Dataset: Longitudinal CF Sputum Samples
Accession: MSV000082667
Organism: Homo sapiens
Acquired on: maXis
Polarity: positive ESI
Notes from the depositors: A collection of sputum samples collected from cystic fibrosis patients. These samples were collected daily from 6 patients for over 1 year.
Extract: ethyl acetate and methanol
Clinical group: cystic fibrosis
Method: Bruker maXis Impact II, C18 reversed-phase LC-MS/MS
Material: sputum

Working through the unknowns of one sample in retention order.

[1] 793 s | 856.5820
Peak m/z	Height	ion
146.981	57
184.073	999
185.078	67
651.531	42
673.518	128	C45H69O4+ (C5H14NO4P lost)
674.514	116	C44H68NO4+ (C6H15O4P lost)
797.511	143	C47H74O8P+ (C3H9N lost)
798.514	66
853.686	80
856.586	280	C50H83NO8P+ precursor
Result: Likely the lipid PC 42:9 (C50H82NO8P, [M+H]+). Estimated probability 0.79.

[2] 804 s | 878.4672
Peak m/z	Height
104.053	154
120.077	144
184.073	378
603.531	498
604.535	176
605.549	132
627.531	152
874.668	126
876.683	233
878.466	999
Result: No confident formula. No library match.

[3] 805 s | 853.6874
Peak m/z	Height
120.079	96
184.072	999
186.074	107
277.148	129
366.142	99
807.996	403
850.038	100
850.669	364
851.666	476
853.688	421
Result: Best ion formula, uncertain: C50H95NO7P+. What was isolated is the M+1 isotope of that ion.

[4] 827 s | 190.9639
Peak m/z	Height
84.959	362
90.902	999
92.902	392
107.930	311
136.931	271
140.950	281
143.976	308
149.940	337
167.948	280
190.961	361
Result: Likely inorganic or metal-containing ion. Estimated probability 0.65.
